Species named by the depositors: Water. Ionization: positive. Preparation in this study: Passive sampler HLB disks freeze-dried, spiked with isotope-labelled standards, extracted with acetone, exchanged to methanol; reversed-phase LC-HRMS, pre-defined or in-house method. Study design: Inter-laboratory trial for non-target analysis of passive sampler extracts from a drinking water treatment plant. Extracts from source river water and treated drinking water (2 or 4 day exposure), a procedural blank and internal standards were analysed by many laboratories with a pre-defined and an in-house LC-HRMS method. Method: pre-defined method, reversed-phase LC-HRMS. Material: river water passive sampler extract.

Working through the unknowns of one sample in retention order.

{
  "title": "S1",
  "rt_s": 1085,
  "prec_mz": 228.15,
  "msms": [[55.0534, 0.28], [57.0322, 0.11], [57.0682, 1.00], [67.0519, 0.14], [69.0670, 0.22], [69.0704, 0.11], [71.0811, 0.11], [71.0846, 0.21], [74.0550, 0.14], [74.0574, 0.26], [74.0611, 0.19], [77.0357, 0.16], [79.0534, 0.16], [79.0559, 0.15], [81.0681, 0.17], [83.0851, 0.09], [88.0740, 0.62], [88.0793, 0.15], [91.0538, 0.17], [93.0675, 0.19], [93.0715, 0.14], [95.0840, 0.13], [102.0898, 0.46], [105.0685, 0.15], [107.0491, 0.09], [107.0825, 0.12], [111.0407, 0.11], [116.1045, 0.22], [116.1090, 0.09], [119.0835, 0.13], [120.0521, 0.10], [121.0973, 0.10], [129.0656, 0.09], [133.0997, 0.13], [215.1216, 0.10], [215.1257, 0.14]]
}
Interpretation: Low-mass fragments fit 121.0973 C4H13N2O2+, 91.0538 C7H7+, 83.0851 C6H11+. Commonly read as 91.0538 (benzyl or tropylium), though other structures fit. No formula scored well. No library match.

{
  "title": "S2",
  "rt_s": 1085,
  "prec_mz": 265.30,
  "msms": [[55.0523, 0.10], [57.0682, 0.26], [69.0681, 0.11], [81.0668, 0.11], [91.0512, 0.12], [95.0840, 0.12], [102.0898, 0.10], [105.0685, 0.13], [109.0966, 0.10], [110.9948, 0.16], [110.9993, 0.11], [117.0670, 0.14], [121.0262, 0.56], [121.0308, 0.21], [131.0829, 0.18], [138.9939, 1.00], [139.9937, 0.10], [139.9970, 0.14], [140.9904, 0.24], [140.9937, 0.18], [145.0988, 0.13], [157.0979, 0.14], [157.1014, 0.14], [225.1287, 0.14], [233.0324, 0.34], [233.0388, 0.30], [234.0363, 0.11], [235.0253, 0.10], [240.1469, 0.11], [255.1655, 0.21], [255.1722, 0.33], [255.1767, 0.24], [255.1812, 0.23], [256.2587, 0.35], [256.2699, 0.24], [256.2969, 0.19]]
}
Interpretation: No formula scored well. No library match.

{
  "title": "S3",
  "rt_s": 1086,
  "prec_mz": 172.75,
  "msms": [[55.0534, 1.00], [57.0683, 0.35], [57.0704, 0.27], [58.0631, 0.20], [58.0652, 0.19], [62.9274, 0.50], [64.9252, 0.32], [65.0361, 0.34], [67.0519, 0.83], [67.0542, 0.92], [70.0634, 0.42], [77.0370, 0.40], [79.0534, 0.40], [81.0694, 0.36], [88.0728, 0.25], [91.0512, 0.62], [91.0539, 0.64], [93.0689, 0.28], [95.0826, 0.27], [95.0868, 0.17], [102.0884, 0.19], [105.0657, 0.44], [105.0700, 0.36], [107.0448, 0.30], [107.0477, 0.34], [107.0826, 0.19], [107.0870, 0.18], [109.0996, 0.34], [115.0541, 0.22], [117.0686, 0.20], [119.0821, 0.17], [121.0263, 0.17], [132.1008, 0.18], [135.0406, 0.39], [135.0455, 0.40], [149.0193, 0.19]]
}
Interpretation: No formula scored well. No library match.

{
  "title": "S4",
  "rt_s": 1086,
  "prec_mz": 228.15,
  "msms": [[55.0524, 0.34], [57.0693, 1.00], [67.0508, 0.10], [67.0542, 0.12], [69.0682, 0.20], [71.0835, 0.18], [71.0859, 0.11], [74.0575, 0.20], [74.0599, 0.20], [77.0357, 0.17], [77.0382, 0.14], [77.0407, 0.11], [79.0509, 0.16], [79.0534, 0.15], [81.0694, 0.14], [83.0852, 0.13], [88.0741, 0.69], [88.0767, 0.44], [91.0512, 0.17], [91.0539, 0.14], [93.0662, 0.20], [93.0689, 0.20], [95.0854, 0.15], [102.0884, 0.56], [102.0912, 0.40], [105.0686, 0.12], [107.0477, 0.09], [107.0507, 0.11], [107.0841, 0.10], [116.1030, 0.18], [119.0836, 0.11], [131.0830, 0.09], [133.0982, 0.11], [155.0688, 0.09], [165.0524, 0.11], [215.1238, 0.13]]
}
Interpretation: Low-mass fragments fit 95.0854 C7H11+, 91.0539 C7H7+, 83.0852 C6H11+, 77.0382 C6H5+, 71.0859 C5H11+, 67.0542 C5H7+. No formula scored well. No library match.

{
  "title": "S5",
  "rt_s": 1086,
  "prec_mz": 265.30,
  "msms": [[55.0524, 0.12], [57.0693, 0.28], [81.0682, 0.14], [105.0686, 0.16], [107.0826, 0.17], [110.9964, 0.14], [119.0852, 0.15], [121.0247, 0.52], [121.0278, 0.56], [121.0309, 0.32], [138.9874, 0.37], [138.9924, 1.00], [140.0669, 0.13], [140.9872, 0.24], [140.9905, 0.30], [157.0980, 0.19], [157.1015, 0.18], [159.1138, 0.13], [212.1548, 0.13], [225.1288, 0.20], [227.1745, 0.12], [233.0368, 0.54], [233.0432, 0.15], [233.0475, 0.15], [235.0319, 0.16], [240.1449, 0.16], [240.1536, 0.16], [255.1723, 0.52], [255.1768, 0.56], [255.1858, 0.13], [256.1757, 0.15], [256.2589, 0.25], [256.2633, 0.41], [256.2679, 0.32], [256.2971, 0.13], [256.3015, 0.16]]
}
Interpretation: No formula scored well. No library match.

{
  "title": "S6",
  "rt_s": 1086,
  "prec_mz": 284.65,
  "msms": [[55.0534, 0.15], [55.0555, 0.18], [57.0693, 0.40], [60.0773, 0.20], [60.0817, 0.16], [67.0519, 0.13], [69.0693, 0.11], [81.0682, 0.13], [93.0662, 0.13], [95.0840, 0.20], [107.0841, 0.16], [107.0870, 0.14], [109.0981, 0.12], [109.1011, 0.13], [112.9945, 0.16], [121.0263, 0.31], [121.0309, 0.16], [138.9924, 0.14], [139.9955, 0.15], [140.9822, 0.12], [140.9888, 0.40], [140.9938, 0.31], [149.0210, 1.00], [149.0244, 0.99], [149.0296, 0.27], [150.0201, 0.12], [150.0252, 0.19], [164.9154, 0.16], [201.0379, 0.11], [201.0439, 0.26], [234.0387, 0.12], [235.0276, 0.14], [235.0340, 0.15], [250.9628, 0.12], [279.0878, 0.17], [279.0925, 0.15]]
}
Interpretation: No formula scored well. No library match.

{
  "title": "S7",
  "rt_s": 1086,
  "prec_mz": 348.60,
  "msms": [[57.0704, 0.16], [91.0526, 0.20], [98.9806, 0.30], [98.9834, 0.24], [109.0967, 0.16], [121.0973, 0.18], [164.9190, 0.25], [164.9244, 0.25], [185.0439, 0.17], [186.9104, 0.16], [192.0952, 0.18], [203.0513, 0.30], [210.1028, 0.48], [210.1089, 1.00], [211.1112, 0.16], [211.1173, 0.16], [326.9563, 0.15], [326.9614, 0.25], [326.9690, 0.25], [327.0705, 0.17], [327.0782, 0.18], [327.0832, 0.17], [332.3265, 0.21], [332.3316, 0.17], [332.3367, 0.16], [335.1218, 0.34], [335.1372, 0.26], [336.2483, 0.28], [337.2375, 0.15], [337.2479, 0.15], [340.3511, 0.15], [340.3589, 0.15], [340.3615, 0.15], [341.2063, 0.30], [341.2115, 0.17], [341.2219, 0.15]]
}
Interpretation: Low-mass fragments fit 121.0973 C4H13N2O2+, 57.0704 C4H9+. No formula scored well. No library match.

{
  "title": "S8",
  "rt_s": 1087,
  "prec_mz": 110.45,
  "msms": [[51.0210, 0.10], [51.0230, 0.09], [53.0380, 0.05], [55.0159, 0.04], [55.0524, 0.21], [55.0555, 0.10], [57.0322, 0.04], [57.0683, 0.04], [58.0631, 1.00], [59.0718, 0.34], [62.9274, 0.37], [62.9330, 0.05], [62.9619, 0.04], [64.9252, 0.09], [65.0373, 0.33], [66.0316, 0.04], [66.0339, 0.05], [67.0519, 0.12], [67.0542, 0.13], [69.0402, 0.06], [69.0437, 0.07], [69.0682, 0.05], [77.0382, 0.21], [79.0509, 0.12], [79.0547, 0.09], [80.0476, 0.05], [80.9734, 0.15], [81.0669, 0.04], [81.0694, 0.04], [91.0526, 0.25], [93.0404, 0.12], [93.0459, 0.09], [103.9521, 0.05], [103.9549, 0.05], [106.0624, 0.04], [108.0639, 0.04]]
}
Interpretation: No formula scored well. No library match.

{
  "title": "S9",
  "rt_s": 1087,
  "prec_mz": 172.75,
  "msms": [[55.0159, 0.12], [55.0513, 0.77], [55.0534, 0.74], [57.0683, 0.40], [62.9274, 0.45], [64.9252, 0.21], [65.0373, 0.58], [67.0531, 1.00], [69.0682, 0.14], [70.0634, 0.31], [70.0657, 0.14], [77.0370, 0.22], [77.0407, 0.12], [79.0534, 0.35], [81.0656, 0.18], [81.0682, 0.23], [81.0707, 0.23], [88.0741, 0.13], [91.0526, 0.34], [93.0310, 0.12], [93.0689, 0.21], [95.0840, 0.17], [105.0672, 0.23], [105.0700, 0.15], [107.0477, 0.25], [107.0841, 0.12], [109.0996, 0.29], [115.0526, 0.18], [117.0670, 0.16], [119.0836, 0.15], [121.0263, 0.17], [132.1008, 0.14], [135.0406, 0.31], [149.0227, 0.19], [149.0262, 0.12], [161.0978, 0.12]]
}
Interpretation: No formula scored well. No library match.

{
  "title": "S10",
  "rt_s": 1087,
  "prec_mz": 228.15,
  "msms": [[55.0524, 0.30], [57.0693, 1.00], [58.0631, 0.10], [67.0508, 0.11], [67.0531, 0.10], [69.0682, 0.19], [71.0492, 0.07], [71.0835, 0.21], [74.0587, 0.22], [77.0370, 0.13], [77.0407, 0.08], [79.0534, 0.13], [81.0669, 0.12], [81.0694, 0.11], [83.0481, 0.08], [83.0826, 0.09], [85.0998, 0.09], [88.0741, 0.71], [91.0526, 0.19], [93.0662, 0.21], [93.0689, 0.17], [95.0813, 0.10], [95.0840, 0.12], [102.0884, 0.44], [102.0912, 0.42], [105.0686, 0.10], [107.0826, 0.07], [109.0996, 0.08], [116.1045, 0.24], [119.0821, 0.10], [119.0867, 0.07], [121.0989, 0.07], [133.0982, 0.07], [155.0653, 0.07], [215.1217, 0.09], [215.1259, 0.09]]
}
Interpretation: No formula scored well. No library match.

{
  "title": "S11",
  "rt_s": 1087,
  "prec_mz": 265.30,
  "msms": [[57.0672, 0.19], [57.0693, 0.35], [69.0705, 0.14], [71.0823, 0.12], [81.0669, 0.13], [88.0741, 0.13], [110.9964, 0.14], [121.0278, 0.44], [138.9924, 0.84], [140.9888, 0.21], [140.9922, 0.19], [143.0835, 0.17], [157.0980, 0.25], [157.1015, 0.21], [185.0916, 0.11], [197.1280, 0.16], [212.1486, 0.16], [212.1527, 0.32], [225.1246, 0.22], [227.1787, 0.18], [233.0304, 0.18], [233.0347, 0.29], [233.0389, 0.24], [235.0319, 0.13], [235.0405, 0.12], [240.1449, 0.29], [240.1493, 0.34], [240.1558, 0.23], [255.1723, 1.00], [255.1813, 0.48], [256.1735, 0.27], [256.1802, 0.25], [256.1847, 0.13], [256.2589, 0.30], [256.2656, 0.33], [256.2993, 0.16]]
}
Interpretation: No formula scored well. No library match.

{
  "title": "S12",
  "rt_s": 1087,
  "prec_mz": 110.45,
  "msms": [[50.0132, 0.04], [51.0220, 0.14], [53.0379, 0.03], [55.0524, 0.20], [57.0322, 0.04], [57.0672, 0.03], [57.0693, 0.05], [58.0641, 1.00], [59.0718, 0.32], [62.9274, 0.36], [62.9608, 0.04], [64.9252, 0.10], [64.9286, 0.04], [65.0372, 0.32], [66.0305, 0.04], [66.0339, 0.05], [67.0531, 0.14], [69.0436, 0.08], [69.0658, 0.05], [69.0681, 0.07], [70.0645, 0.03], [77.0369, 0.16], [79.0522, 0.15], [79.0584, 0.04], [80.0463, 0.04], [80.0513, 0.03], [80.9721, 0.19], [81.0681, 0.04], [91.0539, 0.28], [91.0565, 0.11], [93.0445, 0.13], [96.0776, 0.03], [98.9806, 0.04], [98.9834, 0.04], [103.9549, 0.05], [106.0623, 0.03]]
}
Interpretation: No formula scored well. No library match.

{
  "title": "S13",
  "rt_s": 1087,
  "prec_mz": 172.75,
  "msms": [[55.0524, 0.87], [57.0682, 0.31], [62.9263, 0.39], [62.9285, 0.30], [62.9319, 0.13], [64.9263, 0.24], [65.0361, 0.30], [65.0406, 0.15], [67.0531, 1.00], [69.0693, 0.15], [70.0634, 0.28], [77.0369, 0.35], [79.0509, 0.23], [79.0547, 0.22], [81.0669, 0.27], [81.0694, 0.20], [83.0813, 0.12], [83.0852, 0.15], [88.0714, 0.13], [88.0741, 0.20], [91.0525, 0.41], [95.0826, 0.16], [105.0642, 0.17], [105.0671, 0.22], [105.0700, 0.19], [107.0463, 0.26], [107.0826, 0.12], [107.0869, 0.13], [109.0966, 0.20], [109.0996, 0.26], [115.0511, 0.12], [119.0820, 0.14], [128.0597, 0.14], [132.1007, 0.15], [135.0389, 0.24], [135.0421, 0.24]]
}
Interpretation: No formula scored well. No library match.

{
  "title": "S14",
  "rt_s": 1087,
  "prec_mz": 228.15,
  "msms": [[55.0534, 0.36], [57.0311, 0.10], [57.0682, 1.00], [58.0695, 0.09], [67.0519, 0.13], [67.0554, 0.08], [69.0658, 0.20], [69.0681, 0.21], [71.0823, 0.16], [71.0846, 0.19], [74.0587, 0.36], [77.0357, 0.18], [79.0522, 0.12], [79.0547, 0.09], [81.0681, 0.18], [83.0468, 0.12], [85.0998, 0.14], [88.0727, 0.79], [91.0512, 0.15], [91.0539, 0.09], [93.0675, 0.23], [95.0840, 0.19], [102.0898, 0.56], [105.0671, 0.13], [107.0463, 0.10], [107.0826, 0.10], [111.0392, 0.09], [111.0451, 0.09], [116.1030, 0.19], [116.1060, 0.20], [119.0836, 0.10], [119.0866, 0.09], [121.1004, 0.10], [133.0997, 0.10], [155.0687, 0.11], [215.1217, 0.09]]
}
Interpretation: Low-mass fragments fit 91.0539 C7H7+, 79.0547 C6H7+. No formula scored well. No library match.

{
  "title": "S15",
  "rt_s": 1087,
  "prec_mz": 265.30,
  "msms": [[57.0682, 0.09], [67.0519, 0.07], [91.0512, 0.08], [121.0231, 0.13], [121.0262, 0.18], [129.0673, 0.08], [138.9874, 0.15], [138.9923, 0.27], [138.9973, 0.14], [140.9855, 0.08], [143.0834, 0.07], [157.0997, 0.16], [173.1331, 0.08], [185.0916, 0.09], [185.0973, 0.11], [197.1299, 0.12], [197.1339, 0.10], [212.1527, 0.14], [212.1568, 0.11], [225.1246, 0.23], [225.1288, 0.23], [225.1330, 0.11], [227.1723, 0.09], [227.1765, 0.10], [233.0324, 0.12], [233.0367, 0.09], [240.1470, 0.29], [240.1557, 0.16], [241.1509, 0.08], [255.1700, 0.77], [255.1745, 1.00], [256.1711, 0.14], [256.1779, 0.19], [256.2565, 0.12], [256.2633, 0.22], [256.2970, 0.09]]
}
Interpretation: No formula scored well. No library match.

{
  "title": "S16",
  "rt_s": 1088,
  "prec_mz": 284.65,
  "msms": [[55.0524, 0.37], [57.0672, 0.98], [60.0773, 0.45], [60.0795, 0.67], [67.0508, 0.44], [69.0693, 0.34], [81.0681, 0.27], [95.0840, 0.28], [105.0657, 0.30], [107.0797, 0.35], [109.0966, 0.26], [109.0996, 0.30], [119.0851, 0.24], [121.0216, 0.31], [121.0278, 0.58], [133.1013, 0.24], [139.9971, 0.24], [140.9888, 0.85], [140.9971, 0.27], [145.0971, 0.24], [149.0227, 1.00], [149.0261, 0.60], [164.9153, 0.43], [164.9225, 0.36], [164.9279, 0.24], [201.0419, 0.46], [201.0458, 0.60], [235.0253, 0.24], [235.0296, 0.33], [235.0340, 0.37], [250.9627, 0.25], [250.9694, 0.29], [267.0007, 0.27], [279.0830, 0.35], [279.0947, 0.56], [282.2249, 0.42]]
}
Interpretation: No formula scored well. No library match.
